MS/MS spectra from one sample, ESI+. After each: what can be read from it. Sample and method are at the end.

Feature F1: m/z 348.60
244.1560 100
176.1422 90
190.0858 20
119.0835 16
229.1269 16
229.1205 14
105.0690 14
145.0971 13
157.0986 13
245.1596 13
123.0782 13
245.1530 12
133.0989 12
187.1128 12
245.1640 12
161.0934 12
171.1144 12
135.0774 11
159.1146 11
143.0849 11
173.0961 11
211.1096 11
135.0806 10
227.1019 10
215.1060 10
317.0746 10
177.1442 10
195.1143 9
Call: Small ions: 135.0806 C9H11O+. Formula: undetermined. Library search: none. It comes off at 18.5 min.

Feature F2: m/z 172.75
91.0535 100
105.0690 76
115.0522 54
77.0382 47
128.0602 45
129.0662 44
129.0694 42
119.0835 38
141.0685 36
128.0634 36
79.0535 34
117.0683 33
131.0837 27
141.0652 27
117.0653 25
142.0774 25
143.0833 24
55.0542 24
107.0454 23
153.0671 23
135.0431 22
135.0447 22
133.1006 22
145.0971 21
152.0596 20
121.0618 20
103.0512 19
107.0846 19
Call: Formula: undetermined. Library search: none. It comes off at 18.5 min.

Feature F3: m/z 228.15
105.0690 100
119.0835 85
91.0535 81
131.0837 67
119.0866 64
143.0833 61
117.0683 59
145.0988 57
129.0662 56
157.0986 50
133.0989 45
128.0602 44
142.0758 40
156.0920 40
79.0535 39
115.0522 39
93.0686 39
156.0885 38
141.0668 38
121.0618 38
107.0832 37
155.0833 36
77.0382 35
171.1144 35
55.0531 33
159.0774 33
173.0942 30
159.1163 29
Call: Small ions: 77.0382 C6H5+. Formula: undetermined. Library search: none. It comes off at 18.5 min.

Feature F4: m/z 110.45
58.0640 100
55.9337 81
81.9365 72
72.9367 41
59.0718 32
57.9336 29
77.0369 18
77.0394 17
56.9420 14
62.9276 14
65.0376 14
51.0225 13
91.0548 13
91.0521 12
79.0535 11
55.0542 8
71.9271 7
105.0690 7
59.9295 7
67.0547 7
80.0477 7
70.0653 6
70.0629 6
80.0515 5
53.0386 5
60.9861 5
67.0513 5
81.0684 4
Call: Formula: undetermined. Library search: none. It comes off at 18.5 min.

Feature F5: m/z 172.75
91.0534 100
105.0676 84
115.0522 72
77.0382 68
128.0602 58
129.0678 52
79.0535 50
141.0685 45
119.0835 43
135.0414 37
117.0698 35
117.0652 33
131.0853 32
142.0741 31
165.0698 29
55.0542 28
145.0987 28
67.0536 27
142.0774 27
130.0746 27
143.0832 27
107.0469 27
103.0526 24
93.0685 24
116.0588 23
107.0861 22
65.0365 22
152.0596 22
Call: Formula: undetermined. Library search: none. It comes off at 18.5 min.

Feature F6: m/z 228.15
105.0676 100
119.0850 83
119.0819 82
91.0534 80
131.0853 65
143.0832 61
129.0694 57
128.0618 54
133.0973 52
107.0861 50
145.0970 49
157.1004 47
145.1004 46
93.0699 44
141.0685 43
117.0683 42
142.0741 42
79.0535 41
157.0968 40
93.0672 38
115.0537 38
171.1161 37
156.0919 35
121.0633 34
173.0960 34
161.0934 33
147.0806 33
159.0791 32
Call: Small ions: 107.0861 C8H11+, 93.0699 C7H9+. Formula: undetermined. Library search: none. It comes off at 18.5 min.

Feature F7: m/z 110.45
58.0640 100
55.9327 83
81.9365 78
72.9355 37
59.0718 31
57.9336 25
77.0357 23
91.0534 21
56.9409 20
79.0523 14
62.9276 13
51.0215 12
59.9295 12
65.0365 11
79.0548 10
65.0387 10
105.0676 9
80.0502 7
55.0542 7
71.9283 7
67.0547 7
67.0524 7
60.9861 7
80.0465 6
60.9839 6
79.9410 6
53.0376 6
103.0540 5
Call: Formula: undetermined. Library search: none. It comes off at 18.5 min.

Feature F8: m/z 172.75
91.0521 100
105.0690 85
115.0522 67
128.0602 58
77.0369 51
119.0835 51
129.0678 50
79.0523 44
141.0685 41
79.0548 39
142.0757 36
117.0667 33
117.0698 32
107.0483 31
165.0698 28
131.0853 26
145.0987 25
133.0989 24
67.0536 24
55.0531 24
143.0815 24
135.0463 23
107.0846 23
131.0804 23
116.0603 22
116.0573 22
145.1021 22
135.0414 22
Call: Formula: undetermined. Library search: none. It comes off at 18.5 min.

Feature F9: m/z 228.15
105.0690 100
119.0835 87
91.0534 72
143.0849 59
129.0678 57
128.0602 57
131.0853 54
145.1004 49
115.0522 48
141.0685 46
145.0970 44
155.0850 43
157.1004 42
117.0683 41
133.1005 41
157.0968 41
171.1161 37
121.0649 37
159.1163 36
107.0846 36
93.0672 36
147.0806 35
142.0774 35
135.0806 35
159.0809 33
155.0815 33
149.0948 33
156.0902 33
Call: Formula: undetermined. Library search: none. It comes off at 18.5 min.

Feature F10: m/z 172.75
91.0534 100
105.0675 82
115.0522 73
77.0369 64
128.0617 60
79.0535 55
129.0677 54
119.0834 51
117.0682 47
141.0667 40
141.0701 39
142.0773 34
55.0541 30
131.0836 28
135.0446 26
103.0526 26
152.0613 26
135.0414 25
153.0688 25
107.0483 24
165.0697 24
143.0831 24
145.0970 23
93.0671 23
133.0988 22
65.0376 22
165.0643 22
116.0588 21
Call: Formula: undetermined. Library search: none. It comes off at 18.6 min.

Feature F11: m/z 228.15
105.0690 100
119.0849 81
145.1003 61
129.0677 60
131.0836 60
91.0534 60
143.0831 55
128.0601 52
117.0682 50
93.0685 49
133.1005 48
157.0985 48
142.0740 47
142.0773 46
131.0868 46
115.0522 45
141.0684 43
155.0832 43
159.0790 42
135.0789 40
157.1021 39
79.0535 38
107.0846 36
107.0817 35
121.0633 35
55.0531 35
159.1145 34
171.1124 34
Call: Small ions: 107.0817 C3H11N2O2+. Formula: undetermined. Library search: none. It comes off at 18.6 min.

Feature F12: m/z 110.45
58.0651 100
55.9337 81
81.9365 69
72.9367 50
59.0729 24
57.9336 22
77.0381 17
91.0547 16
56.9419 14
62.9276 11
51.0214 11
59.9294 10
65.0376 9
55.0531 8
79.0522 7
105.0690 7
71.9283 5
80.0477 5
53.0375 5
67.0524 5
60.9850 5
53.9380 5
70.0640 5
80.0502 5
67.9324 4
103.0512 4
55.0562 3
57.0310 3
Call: Formula: undetermined. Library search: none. It comes off at 18.6 min.

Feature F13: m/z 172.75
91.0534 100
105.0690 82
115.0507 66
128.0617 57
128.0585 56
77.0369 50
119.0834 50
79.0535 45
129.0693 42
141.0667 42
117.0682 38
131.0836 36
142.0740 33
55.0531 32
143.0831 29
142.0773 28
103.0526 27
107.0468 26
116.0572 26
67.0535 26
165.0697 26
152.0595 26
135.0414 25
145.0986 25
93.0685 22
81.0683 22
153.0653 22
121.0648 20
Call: Formula: undetermined. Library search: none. It comes off at 18.6 min.

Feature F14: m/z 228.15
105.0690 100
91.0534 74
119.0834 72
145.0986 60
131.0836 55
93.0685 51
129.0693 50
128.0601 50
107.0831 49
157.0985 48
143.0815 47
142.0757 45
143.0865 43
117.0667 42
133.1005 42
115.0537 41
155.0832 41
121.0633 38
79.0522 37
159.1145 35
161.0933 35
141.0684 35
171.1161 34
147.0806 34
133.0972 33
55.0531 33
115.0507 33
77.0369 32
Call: Formula: undetermined. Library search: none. It comes off at 18.6 min.

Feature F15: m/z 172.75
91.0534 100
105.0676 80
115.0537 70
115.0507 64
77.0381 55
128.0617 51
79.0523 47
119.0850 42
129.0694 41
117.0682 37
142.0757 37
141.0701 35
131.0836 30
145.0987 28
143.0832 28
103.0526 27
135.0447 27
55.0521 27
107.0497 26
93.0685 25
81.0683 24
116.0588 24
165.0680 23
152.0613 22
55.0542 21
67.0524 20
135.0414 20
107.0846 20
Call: Formula: undetermined. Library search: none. It comes off at 18.6 min.

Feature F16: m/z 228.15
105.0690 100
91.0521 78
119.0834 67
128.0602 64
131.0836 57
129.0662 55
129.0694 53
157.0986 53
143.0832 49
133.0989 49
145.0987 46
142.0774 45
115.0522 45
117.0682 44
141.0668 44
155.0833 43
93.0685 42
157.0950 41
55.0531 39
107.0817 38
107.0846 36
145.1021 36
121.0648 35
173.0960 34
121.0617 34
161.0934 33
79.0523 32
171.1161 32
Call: Small ions: 107.0817 C3H11N2O2+. Formula: undetermined. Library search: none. It comes off at 18.6 min.

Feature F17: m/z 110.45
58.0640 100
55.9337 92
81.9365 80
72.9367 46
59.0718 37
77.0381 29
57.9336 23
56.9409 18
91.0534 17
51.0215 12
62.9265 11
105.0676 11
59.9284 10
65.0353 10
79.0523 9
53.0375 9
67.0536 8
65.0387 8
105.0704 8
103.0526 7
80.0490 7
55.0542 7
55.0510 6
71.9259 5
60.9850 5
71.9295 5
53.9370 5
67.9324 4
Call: Formula: undetermined. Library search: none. It comes off at 18.6 min.

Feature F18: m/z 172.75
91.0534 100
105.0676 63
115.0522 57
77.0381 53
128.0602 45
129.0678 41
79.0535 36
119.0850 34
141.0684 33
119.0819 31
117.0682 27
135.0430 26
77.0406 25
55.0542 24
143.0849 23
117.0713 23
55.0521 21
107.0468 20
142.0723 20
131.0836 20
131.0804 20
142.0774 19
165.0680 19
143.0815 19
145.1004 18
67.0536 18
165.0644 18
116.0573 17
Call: Formula: undetermined. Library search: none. It comes off at 18.6 min.

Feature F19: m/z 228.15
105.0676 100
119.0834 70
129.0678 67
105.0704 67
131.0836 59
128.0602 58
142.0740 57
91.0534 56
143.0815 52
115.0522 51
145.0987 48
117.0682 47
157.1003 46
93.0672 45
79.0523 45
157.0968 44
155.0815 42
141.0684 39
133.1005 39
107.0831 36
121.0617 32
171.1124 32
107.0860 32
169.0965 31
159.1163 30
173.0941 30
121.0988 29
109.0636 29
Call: Small ions: 107.0860 C8H11+, 105.0704 C8H9+. Formula: undetermined. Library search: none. It comes off at 18.6 min.

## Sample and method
Study organism: Water
Sample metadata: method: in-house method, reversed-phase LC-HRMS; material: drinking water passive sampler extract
